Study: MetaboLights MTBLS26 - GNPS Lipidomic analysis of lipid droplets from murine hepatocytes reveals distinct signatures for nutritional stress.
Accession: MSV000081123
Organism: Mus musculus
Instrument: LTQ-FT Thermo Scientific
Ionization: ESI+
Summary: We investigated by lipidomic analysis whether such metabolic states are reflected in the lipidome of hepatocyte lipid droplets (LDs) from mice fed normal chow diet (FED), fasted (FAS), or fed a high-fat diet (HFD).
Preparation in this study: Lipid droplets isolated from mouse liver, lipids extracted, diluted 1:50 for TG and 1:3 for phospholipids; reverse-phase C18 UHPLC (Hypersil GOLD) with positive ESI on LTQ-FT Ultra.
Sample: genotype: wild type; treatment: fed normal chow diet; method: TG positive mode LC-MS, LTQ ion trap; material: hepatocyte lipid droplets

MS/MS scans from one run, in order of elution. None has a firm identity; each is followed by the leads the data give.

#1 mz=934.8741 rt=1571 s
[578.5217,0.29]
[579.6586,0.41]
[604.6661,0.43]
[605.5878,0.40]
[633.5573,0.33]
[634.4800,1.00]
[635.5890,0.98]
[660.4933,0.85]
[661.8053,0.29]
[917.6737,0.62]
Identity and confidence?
Ion formula probably C59H116NO6+. Some main peaks are unassigned, so the spectrum may be mixed.

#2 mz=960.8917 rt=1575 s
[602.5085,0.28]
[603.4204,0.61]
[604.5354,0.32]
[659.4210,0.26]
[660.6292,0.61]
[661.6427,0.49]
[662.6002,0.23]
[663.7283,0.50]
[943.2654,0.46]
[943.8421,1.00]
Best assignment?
Fragments: 660.6292 C43H82NO3+, 604.5354 C38H70NO4+. Ion formula probably C61H118NO6+. Some main peaks are unassigned, so the spectrum may be mixed.

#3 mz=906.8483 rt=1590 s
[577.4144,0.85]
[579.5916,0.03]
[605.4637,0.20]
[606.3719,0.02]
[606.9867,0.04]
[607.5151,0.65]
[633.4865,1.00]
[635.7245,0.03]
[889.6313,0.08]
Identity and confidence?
Ion formula probably C57H112NO6+. A better scan would help confirm this. Some main peaks are unassigned, so the spectrum may be mixed.
